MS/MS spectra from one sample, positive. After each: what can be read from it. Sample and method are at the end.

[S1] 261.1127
> 25 %: 131.0497, 189.0555
≤ 25 %: 98.9763, 103.0523, 131.0010, 132.0532, 133.0646, 149.0129, 159.0447, 161.0591, 167.0260, 173.0584, 190.0587, 215.0690, 259.1121
ID: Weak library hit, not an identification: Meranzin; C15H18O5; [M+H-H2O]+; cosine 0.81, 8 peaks. Ranked ion formulas (unconfirmed): C15H17O4+, score 0.85. Assuming C15H17O4+: main product ions: 189.0555 C11H9O3+, 161.0591 C10H9O2+, 159.0447 C10H7O2+, 133.0646 C9H9O+, 131.0497 C9H7O+. Retention time: 265 s.

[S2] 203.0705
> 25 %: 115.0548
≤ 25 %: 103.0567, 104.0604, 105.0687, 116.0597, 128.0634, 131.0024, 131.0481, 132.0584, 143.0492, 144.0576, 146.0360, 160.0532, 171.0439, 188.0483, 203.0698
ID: Tentative composition C12H11O3+. This spectrum alone may not be enough to confirm it. Estimated probability 0.76. Retention time: 301 s.
Chance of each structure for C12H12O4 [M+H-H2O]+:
- 7% Feruperic acid, COc1cc(C=CC=CC(=O)O)ccc1O
- 3% Niveoglaucin A, COc1c(O)cccc1C=CC=CC(=O)O
- 90% something else
Annotated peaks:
- 115.0548: C9H7+ loss of C3H4O3
- 143.0492: C10H7O+ loss of C2H4O2
- 160.0532: C10H8O2+•
- 171.0439: C11H7O2+ loss of CH4O
- 203.0698: C12H11O3+ (precursor)

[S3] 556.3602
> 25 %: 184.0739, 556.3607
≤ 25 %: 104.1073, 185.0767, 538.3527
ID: Tentatively the lipid LPC 18:0;O2 (C26H54NO9P, [M+H]+). Estimated probability 0.77. Retention time: 338 s.
Annotated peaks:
- 104.1073: C5H14NO+
- 184.0739: C5H15NO4P+
- 538.3527: C26H53NO8P+ loss of H2O
- 556.3607: C26H55NO9P+ (precursor)

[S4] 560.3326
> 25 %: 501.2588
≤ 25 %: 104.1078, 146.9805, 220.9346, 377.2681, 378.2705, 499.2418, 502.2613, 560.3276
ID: Ion C26H52NNaO8P+, likely [M+Na]+ of C26H52NO8P; structure open. Estimated probability 0.98. Retention time: 358 s.
Annotated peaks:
- 104.1078: C5H14NO+
- 501.2588: C23H43NaO8P+ loss of C3H9N
- 560.3276: C26H52NNaO8P+ (precursor)

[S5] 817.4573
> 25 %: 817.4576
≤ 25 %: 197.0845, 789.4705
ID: Ion C41H62N8NaO8+, likely [M+Na]+ of C41H62N8O8; structure open. Class: Carboxylic acids and derivatives. This ion alone may not settle the call. Estimated probability 0.91. Retention time: 369 s.
Annotated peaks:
- 197.0845: C13H11NO+•
- 817.4576: C41H62N8NaO8+ (precursor)

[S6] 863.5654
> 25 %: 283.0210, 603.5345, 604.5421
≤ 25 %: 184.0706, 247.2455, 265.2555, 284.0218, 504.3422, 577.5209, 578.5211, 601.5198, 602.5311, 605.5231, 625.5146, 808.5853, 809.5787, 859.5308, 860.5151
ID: Ion C45H84O13P+, likely [M+H]+ of C45H83O13P; structure open. Estimated probability 0.78. Retention time: 448 s.
Annotated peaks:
- 283.0210: C8H12O9P+
- 577.5209: C37H69O4+
- 601.5198: C39H69O4+
- 603.5345: C39H71O4+
- 604.5421: C39H72O4+•

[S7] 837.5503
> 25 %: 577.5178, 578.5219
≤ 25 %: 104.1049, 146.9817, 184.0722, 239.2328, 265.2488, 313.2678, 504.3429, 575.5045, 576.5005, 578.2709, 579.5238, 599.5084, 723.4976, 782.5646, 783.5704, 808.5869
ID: Tentative composition C43H82O13P+. This ion alone may not settle the call. Retention time: 508 s.

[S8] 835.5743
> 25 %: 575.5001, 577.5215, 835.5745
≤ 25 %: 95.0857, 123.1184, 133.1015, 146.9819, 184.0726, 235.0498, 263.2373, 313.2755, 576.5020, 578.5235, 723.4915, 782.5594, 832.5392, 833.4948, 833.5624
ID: Low-mass fragments fit 133.1015 C10H13+, 95.0857 C7H11+. Retention time: 567 s.

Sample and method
Source given for the study: food metagenome
Mass spectrometer: maXis
Preparation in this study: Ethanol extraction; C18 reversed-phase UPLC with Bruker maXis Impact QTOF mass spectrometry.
Material: food
Extract: ethanol
Method: C18 RP-UPLC, Bruker maXis Impact QTOF
Dataset: ONR - Human Diet - QTOF
Accession: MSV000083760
